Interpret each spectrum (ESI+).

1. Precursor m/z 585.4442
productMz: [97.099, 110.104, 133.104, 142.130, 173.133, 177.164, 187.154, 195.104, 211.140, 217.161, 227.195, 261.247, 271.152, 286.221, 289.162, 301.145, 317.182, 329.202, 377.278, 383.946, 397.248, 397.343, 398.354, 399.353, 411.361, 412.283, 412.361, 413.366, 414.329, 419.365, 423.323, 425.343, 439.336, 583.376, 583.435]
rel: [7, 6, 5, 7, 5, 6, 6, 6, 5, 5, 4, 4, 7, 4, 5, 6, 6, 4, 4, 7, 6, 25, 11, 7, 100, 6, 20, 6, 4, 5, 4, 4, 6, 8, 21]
ann: [null, null, null, null, "C13H17+", "C13H21+", null, "C11H15O3+", null, "C15H21O+", null, null, null, null, null, null, null, null, null, null, null, null, null, null, null, null, null, null, null, null, "C27H44NaO2+ loss of C8H18O3", "C27H46NaO2+ loss of C8H16O3", "C24H48NaO5+ loss of C11H14", null, null]
Interpretation: Ion formula probably C35H62NaO5+. Another ion of the same compound would help confirm this. It comes off at 9.0 min.

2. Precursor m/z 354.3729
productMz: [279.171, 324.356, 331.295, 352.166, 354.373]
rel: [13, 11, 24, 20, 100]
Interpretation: Ion formula probably C23H48NO+. A better scan would help confirm this. It comes off at 9.2 min.

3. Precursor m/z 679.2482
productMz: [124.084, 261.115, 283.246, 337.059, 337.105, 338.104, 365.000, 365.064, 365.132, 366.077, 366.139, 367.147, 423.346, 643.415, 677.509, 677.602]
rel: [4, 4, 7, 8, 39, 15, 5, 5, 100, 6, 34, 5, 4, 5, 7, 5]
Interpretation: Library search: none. No formula scored well. It comes off at 9.2 min.

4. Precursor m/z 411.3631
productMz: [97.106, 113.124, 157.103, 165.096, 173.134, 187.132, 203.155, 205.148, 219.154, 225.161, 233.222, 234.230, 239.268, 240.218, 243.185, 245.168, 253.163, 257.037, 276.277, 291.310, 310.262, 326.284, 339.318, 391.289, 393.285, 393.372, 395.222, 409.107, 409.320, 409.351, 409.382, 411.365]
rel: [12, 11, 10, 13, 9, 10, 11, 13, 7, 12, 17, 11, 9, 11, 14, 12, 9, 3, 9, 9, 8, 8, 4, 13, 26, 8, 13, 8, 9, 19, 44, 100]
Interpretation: Ion formula probably C29H47O+. A better scan would help confirm this. Some main peaks are unassigned, so the spectrum may be mixed. It comes off at 9.2 min.

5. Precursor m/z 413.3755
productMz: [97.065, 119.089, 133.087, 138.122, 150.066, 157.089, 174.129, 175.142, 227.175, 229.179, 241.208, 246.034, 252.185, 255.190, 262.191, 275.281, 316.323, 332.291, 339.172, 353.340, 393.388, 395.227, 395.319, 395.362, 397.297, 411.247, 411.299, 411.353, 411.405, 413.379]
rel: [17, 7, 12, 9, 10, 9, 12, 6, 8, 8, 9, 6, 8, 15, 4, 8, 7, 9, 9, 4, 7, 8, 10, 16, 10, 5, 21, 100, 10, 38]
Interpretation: Ion formula probably C29H49O+. A better scan would help confirm this. Some main peaks are unassigned, so the spectrum may be mixed. It comes off at 9.3 min.

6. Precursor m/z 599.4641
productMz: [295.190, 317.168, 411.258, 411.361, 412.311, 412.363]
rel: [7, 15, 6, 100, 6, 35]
ann: ["C17H27O4+", null, null, "C29H47O+ loss of C9H16O4", null, null]
Interpretation: Ion C38H63O5+, likely [M+H]+ of C38H62O5; structure open. A better scan would help confirm this. It comes off at 9.2 min.
Structure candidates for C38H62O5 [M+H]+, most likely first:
- CCC(CCC(C)C1CCC2C3C(=O)C=C4CC(OC(=O)CCCCCCCC(=O)O)CCC4(C)C3CCC12C)C(C)C (in silico) 0.13
- none of these 0.87

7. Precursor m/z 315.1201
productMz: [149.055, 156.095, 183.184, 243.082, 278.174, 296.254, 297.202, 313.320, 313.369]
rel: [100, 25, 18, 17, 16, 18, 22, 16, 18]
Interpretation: Ion formula probably C16H20NaO5+. A better scan would help confirm this. Some main peaks are unassigned, so the spectrum may be mixed. It comes off at 9.2 min.

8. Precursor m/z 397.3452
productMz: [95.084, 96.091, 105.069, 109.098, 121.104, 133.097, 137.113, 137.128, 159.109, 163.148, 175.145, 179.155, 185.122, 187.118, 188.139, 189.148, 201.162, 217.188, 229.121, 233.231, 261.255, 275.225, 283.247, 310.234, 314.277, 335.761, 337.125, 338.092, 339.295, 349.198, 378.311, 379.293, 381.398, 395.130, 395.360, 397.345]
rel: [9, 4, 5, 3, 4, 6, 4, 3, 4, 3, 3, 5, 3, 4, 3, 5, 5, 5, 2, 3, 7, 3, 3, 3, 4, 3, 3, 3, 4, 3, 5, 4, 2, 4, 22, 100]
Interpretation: Ion formula probably C28H45O+. A better scan would help confirm this. It comes off at 9.4 min.

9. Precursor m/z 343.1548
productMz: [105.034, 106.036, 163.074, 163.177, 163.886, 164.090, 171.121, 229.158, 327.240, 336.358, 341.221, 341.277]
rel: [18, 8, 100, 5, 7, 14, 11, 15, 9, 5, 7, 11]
ann: ["C7H5O+", null, "C10H11O2+ loss of C10H12O3", null, null, null, null, "C16H21O+ loss of C4H2O4", null, null, null, null]
Interpretation: Tentatively Di(propylene glycol) dibenzoate, CC(COCC(C)OC(=O)c1ccccc1)OC(=O)c1ccccc1 (C20H22O5, [M+H]+). A better scan would help confirm this. It comes off at 9.2 min.
Structure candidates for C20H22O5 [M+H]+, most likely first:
- Di(propylene glycol) dibenzoate, CC(COCC(C)OC(=O)c1ccccc1)OC(=O)c1ccccc1 0.53
- 2-(2-benzoyloxypropoxy)propyl benzoate, CC(COC(=O)c1ccccc1)OCC(C)OC(=O)c1ccccc1 0.09
- 3-(3-benzoyloxypropoxy)propyl benzoate, O=C(OCCCOCCCOC(=O)c1ccccc1)c1ccccc1 0.08
- 3-(2-benzoyloxypropoxy)propyl benzoate, CC(COCCCOC(=O)c1ccccc1)OC(=O)c1ccccc1 0.04
- none of these 0.26

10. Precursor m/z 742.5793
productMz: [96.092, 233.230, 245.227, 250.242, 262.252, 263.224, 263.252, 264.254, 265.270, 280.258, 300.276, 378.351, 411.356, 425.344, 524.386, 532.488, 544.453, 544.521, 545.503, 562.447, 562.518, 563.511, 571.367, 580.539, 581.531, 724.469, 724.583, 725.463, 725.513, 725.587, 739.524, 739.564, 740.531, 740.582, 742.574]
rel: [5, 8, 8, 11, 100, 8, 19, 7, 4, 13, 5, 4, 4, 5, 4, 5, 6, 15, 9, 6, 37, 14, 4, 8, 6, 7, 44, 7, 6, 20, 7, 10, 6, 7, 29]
ann: [null, null, "C18H29+", null, "C18H32N+", null, null, null, null, null, null, null, null, null, null, null, "C31H62NO6+ loss of C11H18O3", null, null, null, "C36H68NO3+ loss of C6H12O6", null, null, "C40H70NO+ loss of C2H10O8", "C40H69O2+ loss of C2H11NO7", null, null, null, null, null, null, null, null, null, "precursor"]
Interpretation: Probably HexCer 36:2;O3, C42H79NO9, as [M+H]+. It comes off at 9.0 min.

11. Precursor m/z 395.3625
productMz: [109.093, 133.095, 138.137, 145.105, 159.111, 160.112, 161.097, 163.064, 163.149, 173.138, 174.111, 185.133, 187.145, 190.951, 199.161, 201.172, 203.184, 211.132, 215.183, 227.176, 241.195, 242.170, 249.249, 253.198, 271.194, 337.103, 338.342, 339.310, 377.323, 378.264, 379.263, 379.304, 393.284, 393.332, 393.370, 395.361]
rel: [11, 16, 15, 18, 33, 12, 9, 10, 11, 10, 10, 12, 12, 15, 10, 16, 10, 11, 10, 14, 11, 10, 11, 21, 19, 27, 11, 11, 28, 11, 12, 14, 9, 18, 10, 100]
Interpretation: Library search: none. No formula scored well. Small ions: 163.149 C12H19+. It comes off at 9.4 min.

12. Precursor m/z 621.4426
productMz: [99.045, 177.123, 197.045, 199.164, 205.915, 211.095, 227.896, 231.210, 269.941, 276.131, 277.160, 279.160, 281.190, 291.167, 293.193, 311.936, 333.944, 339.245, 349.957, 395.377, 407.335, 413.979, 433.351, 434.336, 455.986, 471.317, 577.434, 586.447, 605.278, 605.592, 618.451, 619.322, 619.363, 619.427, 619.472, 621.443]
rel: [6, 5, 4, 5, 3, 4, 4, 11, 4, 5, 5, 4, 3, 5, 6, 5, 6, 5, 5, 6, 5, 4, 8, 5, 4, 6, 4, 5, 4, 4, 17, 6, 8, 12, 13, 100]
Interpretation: Ion formula probably C38H62NaO5+. Another ion of the same compound would help confirm this. It comes off at 9.1 min.

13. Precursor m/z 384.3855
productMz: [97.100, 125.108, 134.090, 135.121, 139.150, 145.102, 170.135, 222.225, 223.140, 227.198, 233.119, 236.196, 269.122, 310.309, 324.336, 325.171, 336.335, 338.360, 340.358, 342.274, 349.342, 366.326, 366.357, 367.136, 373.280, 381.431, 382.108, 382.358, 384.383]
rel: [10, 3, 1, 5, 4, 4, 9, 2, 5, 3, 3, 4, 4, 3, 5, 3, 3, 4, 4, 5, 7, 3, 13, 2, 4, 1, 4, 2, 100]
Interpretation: Ion formula probably C24H50NO2+. A better scan would help confirm this. It comes off at 9.0 min.

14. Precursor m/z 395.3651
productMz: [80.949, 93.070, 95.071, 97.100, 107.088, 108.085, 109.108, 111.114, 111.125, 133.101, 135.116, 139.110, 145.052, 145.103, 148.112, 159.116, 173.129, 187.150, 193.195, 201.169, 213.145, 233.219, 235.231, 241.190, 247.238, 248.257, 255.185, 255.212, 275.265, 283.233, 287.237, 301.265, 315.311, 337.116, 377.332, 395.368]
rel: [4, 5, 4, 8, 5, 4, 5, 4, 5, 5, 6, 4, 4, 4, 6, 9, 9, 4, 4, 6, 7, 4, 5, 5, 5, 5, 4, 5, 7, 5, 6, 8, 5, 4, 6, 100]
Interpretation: Ion formula probably C29H47+. A better scan would help confirm this. It comes off at 9.0 min.

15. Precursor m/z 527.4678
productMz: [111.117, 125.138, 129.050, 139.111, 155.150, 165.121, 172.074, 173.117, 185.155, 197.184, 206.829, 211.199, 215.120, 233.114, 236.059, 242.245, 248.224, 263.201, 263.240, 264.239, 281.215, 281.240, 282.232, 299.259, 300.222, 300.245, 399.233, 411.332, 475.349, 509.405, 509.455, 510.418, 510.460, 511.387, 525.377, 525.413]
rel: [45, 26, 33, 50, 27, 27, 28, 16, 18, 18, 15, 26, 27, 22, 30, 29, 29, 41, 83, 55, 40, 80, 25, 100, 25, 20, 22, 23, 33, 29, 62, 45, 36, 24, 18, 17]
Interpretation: Ion formula probably C32H63O5+. A better scan would help confirm this. Some main peaks are unassigned, so the spectrum may be mixed. It comes off at 9.0 min.

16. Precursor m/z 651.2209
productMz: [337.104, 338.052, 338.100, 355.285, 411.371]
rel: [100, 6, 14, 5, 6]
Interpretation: The ion is C36H36NaO10+. A better scan would help confirm this. It comes off at 9.0 min.

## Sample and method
Species: Homo sapiens
Instrument: maXis
Study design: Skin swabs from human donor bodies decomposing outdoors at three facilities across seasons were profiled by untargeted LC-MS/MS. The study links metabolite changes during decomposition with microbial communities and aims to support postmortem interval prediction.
Material: skin swab
Method: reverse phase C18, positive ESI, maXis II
Clinical group: deceased
Extract: 80% methanol
Treatment: decomposition of donor body outdoors
Project: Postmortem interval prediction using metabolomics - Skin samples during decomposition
